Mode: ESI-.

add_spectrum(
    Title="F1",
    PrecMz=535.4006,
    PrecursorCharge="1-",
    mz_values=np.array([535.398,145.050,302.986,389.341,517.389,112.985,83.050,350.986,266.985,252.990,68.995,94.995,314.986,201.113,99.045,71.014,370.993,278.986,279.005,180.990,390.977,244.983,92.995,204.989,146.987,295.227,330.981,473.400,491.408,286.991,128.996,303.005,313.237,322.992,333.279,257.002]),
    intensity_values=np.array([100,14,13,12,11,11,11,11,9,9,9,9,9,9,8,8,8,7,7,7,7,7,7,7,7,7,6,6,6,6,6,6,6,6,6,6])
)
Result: Tentative composition C32H55O6-. The spectrum may be mixed. Retention 10.8 min. Energy setting: 35.

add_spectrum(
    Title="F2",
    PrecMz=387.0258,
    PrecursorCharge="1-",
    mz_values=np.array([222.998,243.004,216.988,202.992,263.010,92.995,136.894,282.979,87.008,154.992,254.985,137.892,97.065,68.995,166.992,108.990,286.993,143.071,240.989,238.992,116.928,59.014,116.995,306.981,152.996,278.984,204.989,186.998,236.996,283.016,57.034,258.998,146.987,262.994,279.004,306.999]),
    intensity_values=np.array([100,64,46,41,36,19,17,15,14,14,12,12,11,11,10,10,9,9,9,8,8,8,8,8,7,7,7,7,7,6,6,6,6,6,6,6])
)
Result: No confident formula. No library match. Retention 9.9 min. Energy setting: 35.

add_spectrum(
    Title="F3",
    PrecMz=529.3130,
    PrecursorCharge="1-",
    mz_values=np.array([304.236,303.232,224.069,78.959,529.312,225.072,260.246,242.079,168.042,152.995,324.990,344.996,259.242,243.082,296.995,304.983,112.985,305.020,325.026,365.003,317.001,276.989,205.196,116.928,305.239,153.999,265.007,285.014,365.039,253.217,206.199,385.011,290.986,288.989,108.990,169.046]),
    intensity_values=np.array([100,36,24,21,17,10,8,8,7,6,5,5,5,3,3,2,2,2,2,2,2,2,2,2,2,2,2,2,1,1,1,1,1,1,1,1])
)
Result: Ion formula C27H47NO7P-; adduct and structure open. The selected precursor is its M+1 isotope peak. Retention 10.2 min. Energy setting: 35.

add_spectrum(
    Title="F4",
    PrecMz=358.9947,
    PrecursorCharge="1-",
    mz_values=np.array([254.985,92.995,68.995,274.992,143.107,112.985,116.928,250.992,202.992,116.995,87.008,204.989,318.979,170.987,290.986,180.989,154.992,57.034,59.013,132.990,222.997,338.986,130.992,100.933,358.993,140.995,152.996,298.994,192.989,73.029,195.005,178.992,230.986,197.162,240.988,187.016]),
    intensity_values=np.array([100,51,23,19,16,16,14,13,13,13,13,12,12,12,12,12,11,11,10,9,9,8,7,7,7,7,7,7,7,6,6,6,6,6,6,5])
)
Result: Reads as metal adduct ion. This scan alone may not settle the call. Confidence 0.76. Retention 9.8 min. Energy setting: 35.

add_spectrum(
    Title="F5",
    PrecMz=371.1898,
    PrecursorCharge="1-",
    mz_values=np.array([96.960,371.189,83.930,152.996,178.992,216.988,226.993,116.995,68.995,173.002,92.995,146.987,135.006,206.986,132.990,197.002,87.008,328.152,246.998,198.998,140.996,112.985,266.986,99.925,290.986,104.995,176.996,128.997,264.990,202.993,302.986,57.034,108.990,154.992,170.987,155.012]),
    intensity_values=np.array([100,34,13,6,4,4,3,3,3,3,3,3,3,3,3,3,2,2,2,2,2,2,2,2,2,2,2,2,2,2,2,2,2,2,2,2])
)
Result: Formula candidates: C19H31O5S- 0.18. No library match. The spectrum may be mixed. Retention 9.6 min. Energy setting: 35.

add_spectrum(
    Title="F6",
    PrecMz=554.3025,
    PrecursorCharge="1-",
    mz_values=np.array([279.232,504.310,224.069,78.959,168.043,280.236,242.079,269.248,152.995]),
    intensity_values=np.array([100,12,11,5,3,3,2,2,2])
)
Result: Probably LPC 18:2, C26H50NO7P, as [M+Cl]-. Confidence 0.71. Retention 10.3 min. Energy setting: 35.
Peak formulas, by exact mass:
279.232 = C18H31O2-

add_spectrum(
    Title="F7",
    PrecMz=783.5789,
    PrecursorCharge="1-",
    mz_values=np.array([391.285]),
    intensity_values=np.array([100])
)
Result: Ion formula C48H79O8-; adduct and structure open. This scan alone may not settle the call. Retention 9.4 min. Energy setting: 35.

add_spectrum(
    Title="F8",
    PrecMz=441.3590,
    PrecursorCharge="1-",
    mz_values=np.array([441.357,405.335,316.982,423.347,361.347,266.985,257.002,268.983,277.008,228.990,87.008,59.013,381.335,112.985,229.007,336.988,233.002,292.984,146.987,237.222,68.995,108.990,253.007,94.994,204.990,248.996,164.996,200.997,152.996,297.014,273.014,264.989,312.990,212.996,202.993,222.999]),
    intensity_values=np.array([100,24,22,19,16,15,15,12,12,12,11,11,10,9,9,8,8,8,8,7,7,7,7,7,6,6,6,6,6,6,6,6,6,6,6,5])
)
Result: Tentative composition C26H49O5-. Retention 10.7 min. Energy setting: 35.

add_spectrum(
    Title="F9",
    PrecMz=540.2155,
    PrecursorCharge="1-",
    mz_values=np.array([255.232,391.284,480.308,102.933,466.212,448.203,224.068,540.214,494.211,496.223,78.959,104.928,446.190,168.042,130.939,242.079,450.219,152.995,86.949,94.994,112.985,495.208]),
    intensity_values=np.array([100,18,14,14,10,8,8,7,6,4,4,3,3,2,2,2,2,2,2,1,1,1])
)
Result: Formula candidates: C29H35NO7P- 0.37. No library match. Retention 9.4 min. Energy setting: 35.

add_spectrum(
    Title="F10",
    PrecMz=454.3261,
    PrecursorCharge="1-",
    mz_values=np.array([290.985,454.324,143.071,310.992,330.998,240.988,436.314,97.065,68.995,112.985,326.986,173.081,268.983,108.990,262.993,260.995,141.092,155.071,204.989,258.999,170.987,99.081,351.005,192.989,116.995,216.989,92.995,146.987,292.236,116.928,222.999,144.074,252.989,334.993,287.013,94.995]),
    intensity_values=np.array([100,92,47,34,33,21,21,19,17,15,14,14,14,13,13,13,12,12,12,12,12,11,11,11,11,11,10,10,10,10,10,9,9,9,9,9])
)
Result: Ion formula C26H45O6-; adduct and structure open. The selected precursor is its M+1 isotope peak. The spectrum may be mixed. Retention 9.9 min. Energy setting: 35.

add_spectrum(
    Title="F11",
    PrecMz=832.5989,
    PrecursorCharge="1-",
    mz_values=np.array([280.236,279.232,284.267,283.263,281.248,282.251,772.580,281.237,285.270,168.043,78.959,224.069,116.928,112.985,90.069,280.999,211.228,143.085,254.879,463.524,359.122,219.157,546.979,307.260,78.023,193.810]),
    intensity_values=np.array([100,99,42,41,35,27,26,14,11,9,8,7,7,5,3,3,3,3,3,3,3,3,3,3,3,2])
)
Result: Tentative composition C45H85NO10P-. The selected precursor is its M+2 isotope peak. Retention 10.2 min. Energy setting: 35.

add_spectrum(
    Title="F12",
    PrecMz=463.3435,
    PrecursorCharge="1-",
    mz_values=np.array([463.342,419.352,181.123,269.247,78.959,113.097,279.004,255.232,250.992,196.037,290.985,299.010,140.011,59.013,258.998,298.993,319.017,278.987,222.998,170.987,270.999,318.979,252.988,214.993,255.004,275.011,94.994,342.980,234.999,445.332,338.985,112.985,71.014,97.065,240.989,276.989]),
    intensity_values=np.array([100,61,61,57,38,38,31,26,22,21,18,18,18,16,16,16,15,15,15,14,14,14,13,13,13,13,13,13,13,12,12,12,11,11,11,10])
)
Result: Tentative composition C28H47O5-. The spectrum may be mixed. Retention 10.6 min. Energy setting: 35.

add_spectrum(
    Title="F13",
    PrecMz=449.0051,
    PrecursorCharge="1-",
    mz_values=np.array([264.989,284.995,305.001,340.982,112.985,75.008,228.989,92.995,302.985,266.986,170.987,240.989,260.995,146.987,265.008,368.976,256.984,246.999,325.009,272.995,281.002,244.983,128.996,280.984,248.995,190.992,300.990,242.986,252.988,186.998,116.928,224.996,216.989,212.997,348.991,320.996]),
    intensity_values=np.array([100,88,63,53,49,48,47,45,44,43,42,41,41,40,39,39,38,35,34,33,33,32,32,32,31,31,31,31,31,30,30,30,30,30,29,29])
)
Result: No confident formula. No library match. The spectrum may be mixed. Retention 9.6 min. Energy setting: 35.

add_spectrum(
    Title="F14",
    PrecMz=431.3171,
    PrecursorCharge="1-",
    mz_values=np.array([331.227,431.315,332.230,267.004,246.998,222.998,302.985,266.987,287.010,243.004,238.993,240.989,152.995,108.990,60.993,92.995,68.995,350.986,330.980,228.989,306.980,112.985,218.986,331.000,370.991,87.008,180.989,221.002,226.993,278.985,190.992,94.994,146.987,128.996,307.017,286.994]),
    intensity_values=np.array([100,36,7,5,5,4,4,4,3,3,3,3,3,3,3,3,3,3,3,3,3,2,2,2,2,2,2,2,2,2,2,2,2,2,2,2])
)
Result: Likely formula C27H44O4 ([M-H]-, ion C27H43O4-). Confidence 0.75. Retention 9.8 min. Energy setting: 35.
Candidates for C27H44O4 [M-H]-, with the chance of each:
CC(C)CCC(O)C(C(=O)O)C1CCC2C3CC=C4CC(O)CCC4(C)C3CCC21C (in silico): 0.08
Thornasterol A, CC(C)CC(=O)CC(C)(O)C1CCC2C3CC(O)C4CC(O)CCC4(C)C3=CCC21C: 0.07
not listed: 0.85
Peak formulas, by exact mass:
331.227 = C21H31O3- (C6H12O lost)
431.315 = precursor

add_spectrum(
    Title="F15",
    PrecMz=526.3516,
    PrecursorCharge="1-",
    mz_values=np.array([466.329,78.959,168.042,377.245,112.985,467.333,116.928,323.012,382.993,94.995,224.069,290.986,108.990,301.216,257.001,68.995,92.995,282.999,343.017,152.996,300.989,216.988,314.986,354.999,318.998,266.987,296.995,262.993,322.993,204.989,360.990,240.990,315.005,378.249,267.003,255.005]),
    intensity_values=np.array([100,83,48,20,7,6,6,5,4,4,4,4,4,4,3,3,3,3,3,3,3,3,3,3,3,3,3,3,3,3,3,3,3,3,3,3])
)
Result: Ion formula C25H53NO8P-; adduct and structure open. Likely class: Glycerophospholipids. Confidence 0.98. The spectrum may be mixed. Retention 9.7 min. Energy setting: 35.
Peak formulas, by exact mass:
78.959 = O3P-
168.042 = C4H11NO4P-
377.245 = C19H38O5P- (C6H15NO3 lost)

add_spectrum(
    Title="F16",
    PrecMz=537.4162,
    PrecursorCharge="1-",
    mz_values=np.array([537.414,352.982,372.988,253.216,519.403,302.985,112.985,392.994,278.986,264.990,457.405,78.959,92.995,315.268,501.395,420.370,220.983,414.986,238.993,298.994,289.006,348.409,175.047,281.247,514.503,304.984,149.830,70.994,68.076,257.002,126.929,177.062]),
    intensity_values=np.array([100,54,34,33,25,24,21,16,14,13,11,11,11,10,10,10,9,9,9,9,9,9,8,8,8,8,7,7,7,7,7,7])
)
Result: Tentative composition C32H57O6-. This scan alone may not settle the call. Much of the strong signal is not assigned to this ion. The spectrum may be mixed. Retention 10.4 min. Energy setting: 35.

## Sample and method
Species: Homo sapiens
Mass spectrometer: Thermo Orbitrap Fusion Lumos Tribrid
This injection: material: bone marrow serum; treatment: CD19 CAR T cell therapy; clinical group: leukemia, long-term responder to CD19 CAR T therapy; time: day 28 after CAR T infusion; method: reversed-phase negative; sample source: Bone marrow serum
Study: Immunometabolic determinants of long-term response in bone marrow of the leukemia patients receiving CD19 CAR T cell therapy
